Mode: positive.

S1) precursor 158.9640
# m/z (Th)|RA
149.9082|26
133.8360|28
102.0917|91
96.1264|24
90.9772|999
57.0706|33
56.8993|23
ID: Reads as inorganic or metal-containing ion. Estimated probability 0.80. tR 345 s.

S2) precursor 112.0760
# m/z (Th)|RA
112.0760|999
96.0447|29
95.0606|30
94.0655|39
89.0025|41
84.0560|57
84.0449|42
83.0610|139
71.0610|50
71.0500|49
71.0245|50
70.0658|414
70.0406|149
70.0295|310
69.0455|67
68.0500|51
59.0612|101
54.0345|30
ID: C6H10NO+; most likely C6H9NO as [M+H]+. No structure assigned. Estimated probability 0.79. tR 346 s.
Annotated peaks: m/z 54.0345 C3H4N+ loss of C3H6O | m/z 68.0500 C4H6N+ loss of C2H4O | m/z 70.0295 C3H4NO+ loss of C3H6 | m/z 70.0658 C4H8N+ loss of C2H2O | m/z 71.0500 C4H7O+ loss of C2H3N | m/z 84.0449 C4H6NO+ loss of C2H4 | m/z 94.0655 C6H8N+ loss of H2O | m/z 96.0447 C5H6NO+ loss of CH4 | m/z 112.0760 C6H10NO+ (precursor)

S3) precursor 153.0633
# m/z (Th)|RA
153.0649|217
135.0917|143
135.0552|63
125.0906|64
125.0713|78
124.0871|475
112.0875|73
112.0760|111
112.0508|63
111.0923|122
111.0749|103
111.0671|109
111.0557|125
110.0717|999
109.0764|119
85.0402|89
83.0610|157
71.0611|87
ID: By mass alone: 112.0508 C4H6N3O+, 111.0671 C4H7N4+, 111.0557 C5H7N2O+, 85.0402 C3H5N2O+, 83.0610 C4H7N2+, 71.0611 C3H7N2+. Formula: undetermined. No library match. tR 347 s.

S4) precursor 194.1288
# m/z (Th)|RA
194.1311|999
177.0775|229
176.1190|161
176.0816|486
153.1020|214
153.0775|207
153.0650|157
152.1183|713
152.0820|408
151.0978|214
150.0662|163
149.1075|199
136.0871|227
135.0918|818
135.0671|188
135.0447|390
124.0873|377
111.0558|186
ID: Neutral losses: H2O to 176.1190, C2H2O to 152.1183, C3H6 to 152.0820, CH3NO to 149.1075. By mass alone: 152.1183 C8H14N3+, 152.0820 C7H10N3O+, 150.0662 C7H8N3O+, 149.1075 C9H13N2+, 136.0871 C7H10N3+, 135.0918 C8H11N2+, 135.0671 C6H7N4+, 124.0873 C6H10N3+, 111.0558 C5H7N2O+. Formula: undetermined. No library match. tR 347 s.

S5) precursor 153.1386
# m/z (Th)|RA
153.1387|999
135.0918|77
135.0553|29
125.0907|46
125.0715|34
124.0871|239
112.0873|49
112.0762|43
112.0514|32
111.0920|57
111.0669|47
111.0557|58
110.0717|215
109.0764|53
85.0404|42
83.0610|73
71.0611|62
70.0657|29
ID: Tentative composition C9H17N2+. This scan alone may not settle the call. tR 347 s.

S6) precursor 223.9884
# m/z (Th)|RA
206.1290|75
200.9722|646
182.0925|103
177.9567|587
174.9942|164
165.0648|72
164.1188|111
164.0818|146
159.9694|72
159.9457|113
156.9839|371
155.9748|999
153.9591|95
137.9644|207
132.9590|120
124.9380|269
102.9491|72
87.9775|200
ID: Reads as inorganic or metal-containing ion. Estimated probability 0.80. tR 348 s.

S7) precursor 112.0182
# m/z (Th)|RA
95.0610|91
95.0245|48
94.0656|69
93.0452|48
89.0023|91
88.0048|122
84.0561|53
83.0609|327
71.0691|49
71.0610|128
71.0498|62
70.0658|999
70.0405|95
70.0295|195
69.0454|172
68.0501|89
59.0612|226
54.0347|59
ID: Formula: undetermined. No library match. tR 348 s.

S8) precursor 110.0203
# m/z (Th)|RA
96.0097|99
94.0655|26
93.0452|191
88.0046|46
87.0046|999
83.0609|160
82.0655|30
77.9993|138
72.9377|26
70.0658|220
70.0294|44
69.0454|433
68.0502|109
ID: Formula: undetermined. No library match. tR 349 s.

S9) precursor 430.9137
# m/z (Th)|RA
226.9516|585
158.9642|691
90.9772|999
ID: Likely salt cluster ion: C6H6O12Na7+. Estimated probability 0.84. tR 349 s.

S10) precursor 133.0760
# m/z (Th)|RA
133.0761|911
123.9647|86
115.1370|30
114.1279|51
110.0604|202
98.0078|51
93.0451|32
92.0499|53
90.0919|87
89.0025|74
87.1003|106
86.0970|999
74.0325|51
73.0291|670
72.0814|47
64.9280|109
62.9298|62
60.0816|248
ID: Tentative composition C8H9N2+. This spectrum alone may not be enough to confirm it. Some main peaks are unassigned, so the spectrum may be mixed. tR 349 s.

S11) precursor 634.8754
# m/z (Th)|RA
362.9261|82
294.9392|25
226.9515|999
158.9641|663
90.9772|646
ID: Reads as inorganic or metal-containing ion. Estimated probability 0.80. tR 350 s.

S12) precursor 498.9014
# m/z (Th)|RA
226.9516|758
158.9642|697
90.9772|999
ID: Likely salt cluster ion: C7H3O10F6Na6+. Estimated probability 0.96. tR 350 s.

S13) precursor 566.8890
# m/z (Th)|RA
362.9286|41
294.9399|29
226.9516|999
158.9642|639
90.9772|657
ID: Reads as inorganic or metal-containing ion. Estimated probability 0.80. tR 351 s.

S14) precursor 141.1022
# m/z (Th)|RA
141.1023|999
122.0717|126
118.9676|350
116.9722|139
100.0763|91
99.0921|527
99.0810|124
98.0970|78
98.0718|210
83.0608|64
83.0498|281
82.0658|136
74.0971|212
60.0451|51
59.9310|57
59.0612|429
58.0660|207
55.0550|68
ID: C7H13N2O+; most likely C7H12N2O as [M+H]+. No structure assigned. Estimated probability 0.88. tR 351 s.
Annotated peaks: m/z 55.0550 C4H7+ loss of C3H6N2O | m/z 58.0660 C3H8N+ loss of C4H5NO | m/z 59.0612 C2H7N2+ loss of C5H6O | m/z 60.0451 C2H6NO+ loss of C5H7N | m/z 74.0971 C4H12N+ loss of C3HNO | m/z 82.0658 C5H8N+ loss of C2H5NO | m/z 83.0498 C5H7O+ loss of C2H6N2 | m/z 83.0608 C4H7N2+ loss of C3H6O | m/z 98.0970 C6H12N+ loss of HNCO | m/z 99.0810 C6H11O+ loss of CH2N2 | m/z 99.0921 C5H11N2+ loss of C2H2O | m/z 100.0763 C5H10NO+ loss of C2H3N | m/z 141.1023 C7H13N2O+ (precursor)

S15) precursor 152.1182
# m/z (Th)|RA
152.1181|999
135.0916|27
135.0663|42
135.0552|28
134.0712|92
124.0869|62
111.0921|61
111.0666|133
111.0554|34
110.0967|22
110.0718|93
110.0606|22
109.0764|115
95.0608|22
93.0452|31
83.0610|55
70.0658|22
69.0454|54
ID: Tentative composition C8H14N3+. Estimated probability 0.88. tR 351 s.
Annotated peaks: m/z 69.0454 C3H5N2+ loss of C5H9N | m/z 70.0658 C4H8N+ loss of C4H6N2 | m/z 83.0610 C4H7N2+ loss of C4H7N | m/z 93.0452 C5H5N2+ loss of C3H9N | m/z 95.0608 C5H7N2+ loss of C3H7N | m/z 109.0764 C6H9N2+ loss of C2H5N | m/z 110.0718 C5H8N3+ loss of C3H6 | m/z 110.0967 C7H12N+ loss of CH2N2 | m/z 111.0921 C6H11N2+ loss of C2H3N | m/z 124.0869 C6H10N3+ loss of C2H4 | m/z 135.0916 C8H11N2+ loss of NH3 | m/z 152.1181 C8H14N3+ (precursor)

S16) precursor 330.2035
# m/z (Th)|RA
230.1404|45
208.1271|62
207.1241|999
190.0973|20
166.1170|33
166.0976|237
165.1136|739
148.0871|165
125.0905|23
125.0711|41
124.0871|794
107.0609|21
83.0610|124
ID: By mass alone: 166.0976 C8H12N3O+, 124.0871 C6H10N3+, 83.0610 C4H7N2+. Ranked ion formulas (unconfirmed): C16H24N7O+ (score 0.12, explains 90%). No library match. tR 352 s.

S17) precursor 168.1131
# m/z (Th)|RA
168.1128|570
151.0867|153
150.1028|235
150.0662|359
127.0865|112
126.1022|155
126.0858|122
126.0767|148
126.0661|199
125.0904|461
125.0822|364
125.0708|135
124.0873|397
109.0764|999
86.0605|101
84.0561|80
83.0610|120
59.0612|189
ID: C8H14N3O+; most likely C8H13N3O as [M+H]+. No structure assigned. Estimated probability 0.84. tR 352 s.
Annotated peaks: m/z 59.0612 C2H7N2+ | m/z 83.0610 C4H7N2+ loss of C4H7NO | m/z 84.0561 C3H6N3+ loss of C5H8O | m/z 86.0605 C4H8NO+ loss of C4H6N2 | m/z 109.0764 C6H9N2+ loss of C2H5NO | m/z 124.0873 C6H10N3+ loss of C2H4O | m/z 125.0708 C6H9N2O+ loss of C2H5N | m/z 126.0661 C5H8N3O+ loss of C3H6 | m/z 126.1022 C6H12N3+ loss of C2H2O | m/z 127.0865 C6H11N2O+ loss of C2H3N | m/z 150.1028 C8H12N3+ loss of H2O | m/z 151.0867 C8H11N2O+ loss of NH3 | m/z 168.1128 C8H14N3O+ (precursor)

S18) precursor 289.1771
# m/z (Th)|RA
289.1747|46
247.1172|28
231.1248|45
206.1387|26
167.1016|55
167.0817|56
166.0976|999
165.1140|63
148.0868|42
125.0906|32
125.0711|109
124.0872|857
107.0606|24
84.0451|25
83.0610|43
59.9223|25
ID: Ranked ion formulas (unconfirmed): C14H21N6O+ (score 0.56, explains 75%). Top candidate: [M+H]+ of C14H20N6O. Assuming C14H21N6O+: main product ions: 231.1248 C12H15N4O+, 166.0976 C8H12N3O+, 165.1140 C8H13N4+, 148.0868 C8H10N3+, 125.0711 C6H9N2O+, 124.0872 C6H10N3+, 83.0610 C4H7N2+. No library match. tR 352 s.

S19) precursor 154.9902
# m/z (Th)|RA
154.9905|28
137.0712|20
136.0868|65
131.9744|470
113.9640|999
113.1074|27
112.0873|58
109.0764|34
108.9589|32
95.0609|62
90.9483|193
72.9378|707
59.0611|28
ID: Reads as inorganic or metal-containing ion. Estimated probability 0.80. tR 353 s.

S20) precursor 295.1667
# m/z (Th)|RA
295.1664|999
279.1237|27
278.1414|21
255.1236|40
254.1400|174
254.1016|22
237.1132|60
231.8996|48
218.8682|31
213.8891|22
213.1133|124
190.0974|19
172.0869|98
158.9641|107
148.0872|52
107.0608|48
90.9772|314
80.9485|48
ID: Composition C16H19N6+; not identified further. tR 353 s.

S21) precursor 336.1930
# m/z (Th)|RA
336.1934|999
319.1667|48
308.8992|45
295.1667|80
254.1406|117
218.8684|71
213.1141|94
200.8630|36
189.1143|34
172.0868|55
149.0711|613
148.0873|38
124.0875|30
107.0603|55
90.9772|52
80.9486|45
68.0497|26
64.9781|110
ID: Tentative composition C17H26N3O4+. Estimated probability 0.69. tR 354 s.
Annotated peaks: m/z 68.0497 C4H6N+ | m/z 107.0603 C6H7N2+ | m/z 124.0875 C6H10N3+ | m/z 148.0873 C8H10N3+ | m/z 149.0711 C8H9N2O+ | m/z 172.0868 C10H10N3+ | m/z 295.1667 C15H23N2O4+ loss of C2H3N | m/z 319.1667 C17H23N2O4+ loss of NH3 | m/z 336.1934 C17H26N3O4+ (precursor)

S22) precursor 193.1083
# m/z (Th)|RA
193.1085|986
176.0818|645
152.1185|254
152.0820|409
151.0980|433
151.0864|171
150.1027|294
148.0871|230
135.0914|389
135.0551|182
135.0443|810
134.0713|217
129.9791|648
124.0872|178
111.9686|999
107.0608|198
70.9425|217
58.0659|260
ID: Composition C9H13N4O+; not identified further. This ion alone may not settle the call. Estimated probability 0.98. tR 354 s.
Annotated peaks: m/z 58.0659 C3H8N+ | m/z 107.0608 C6H7N2+ loss of C3H6N2O | m/z 124.0872 C6H10N3+ loss of C3H3NO | m/z 134.0713 C7H8N3+ loss of C2H5NO | m/z 135.0551 C7H7N2O+ loss of C2H6N2 | m/z 135.0914 C8H11N2+ loss of CH2N2O | m/z 148.0871 C8H10N3+ loss of CH3NO | m/z 150.1027 C8H12N3+ loss of HNCO | m/z 151.0864 C8H11N2O+ loss of CH2N2 | m/z 151.0980 C7H11N4+ loss of C2H2O | m/z 152.0820 C7H10N3O+ loss of C2H3N | m/z 176.0818 C9H10N3O+ loss of NH3 | m/z 193.1085 C9H13N4O+ (precursor)

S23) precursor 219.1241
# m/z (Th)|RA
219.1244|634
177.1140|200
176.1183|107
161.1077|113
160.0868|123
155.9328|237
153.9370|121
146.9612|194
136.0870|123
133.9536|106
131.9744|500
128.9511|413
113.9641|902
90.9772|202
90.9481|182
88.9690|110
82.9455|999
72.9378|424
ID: Tentative composition C11H15N4O+. This spectrum alone may not be enough to confirm it. Some main peaks are unassigned, so the spectrum may be mixed. tR 354 s.

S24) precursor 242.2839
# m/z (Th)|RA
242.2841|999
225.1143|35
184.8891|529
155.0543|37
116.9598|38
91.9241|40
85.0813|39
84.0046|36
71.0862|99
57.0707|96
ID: Composition C16H36N+; not identified further. This scan alone may not settle the call. tR 354 s.

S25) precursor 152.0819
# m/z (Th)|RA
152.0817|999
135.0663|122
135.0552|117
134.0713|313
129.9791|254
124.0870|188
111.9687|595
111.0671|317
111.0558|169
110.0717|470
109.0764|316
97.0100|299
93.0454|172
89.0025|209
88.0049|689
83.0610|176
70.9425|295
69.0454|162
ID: Tentative composition C7H10N3O+. tR 355 s.

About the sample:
Mass spectrometer: Q Exactive
This injection: run type: blank; method: C18 RP UHPLC, Q Exactive, positive mode
Dataset: Lab Serum Samples 11122019
Keywords: Mouse, serum
Accession: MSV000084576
